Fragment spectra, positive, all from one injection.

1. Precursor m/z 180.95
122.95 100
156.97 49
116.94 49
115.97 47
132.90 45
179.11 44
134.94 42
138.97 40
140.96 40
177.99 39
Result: Reads as inorganic or metal-containing ion. Confidence 0.65. RT 4.7 min.

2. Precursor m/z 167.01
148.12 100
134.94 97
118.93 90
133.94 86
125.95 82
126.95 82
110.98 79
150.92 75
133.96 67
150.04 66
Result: Reads as inorganic or metal-containing ion. Confidence 0.65. RT 4.7 min.

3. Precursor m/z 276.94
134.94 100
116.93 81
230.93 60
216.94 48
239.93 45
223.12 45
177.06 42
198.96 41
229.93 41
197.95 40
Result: Reads as inorganic or metal-containing ion. Confidence 0.65. RT 4.8 min.

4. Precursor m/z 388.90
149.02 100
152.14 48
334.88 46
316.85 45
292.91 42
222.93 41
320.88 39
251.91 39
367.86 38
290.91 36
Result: Reads as inorganic or metal-containing ion. Confidence 0.65. RT 4.9 min.

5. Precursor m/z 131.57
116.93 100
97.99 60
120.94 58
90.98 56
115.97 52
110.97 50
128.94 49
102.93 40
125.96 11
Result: Reads as inorganic or metal-containing ion. Confidence 0.65. RT 5.1 min.

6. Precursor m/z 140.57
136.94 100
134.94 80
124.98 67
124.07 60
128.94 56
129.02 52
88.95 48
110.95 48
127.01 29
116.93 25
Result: Reads as inorganic or metal-containing ion. Confidence 0.65. RT 5.2 min.

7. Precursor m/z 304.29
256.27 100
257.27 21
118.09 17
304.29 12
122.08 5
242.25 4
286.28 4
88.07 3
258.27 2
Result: The ion is C17H38NO3+. RT 5.5 min.

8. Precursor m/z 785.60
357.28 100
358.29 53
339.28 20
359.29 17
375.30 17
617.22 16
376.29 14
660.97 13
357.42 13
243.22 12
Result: Ion formula probably C48H81O8+. RT 5.8 min.

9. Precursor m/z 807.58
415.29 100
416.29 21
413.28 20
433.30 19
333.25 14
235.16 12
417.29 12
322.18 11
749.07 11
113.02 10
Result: Ion formula probably C48H80NaO8+. Confidence 0.58. RT 5.8 min.

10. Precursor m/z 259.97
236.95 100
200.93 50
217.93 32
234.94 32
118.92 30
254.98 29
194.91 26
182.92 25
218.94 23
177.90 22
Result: Reads as inorganic or metal-containing ion. Confidence 0.65. RT 6.0 min.

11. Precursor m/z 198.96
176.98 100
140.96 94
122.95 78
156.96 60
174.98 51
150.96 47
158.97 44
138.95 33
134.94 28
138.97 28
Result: Reads as inorganic or metal-containing ion. Confidence 0.80. RT 6.0 min.

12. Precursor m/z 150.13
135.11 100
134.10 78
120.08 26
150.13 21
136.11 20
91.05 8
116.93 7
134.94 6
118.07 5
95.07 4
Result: Ion formula probably C10H16N+. Confidence 0.90. RT 6.1 min.

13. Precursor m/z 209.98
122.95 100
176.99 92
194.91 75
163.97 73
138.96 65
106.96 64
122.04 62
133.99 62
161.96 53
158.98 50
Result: Reads as inorganic or metal-containing ion. Confidence 0.65. RT 6.2 min.

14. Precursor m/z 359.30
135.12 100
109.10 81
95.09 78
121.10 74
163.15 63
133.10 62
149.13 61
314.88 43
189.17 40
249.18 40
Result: Ion formula probably C24H39O2+. RT 6.6 min.

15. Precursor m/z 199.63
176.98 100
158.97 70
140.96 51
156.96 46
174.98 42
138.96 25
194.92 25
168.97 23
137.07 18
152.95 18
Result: Reads as inorganic or metal-containing ion. Confidence 0.65. RT 7.0 min.

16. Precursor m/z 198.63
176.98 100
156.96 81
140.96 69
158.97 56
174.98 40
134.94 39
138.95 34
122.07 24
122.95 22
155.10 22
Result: Reads as inorganic or metal-containing ion. Confidence 0.65. RT 7.1 min.

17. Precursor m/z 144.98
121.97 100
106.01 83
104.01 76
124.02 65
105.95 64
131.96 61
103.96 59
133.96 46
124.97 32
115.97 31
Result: Reads as inorganic or metal-containing ion. Confidence 0.80. RT 7.2 min.

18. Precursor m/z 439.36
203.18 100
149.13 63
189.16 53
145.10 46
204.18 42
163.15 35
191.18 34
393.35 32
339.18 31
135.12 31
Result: Ion formula probably C30H47O2+. RT 7.7 min.

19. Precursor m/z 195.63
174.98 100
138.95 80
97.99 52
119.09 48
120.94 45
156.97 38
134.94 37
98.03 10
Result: Reads as inorganic or metal-containing ion. Confidence 0.65. RT 8.3 min.

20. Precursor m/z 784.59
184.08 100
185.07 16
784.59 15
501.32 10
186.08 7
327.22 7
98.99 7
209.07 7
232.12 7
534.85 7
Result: Probably PC 36:3, C44H82NO8P, as [M+H]+. Confidence 0.75. RT 8.5 min.

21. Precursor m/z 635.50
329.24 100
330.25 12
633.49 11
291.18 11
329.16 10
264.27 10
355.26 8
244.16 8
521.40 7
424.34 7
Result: Ion formula probably C40H68NaO4+. This ion alone may not settle the call. Confidence 0.81. RT 8.9 min.

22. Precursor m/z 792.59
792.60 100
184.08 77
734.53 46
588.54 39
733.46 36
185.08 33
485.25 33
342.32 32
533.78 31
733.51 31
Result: A weak lead: PC O-38:6, C46H82NO7P, [M+H]+. Confidence 0.58. RT 8.9 min.

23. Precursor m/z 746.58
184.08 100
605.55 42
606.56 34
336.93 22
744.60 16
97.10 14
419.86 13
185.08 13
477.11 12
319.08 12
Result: Ion formula probably C41H81NO8P+. Likely class: Glycerophospholipids. Confidence 0.88. RT 9.0 min.

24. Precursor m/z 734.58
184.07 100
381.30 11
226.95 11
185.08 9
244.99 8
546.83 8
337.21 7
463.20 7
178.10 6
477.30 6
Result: A weak lead: PC 32:0, C40H80NO8P, [M+H]+. Confidence 0.55. RT 9.4 min.

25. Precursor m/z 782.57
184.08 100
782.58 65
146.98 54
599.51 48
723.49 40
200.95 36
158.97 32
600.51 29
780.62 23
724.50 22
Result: A weak lead: PC 36:4, C44H80NO8P, [M+H]+. RT 9.4 min.

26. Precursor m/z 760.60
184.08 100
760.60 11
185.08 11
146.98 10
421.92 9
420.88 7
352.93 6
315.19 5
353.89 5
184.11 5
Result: A weak lead: SM 36:3;O3, C41H79N2O7P, [M+NH4]+. Confidence 0.58. RT 9.5 min.

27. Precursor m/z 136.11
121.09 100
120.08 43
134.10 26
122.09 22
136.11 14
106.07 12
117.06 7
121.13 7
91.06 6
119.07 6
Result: The ion is C9H14N+. This scan alone may not settle the call. Confidence 0.95. RT 9.6 min.

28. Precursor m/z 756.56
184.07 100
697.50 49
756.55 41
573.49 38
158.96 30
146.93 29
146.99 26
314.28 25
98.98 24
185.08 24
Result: Probably PC 34:3, C42H79NO8P, as [M]+. RT 9.7 min.

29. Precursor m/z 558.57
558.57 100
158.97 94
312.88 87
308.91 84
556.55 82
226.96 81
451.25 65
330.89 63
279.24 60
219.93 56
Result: Reads as inorganic or metal-containing ion. Confidence 0.65. RT 9.9 min.

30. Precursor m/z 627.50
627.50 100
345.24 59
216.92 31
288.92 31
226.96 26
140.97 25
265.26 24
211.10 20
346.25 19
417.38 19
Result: Ion formula probably C40H67O5+. RT 10.6 min.

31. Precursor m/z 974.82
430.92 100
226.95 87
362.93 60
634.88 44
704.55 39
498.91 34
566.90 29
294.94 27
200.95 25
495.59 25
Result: Ion formula probably C63H108NO6+. RT 10.8 min.

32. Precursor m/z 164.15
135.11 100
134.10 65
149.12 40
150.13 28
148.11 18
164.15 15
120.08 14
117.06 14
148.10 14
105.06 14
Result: C11H18N+; most likely C11H17N as [M+H]+. No structure assigned. RT 10.9 min.

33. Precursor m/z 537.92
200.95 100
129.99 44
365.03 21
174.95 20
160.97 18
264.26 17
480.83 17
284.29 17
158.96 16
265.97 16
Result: Reads as inorganic or metal-containing ion. Confidence 0.65. RT 11.1 min.

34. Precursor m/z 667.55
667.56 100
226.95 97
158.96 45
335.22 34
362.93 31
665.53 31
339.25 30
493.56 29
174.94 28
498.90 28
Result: Reads as inorganic or metal-containing ion. Confidence 0.65. RT 11.6 min.
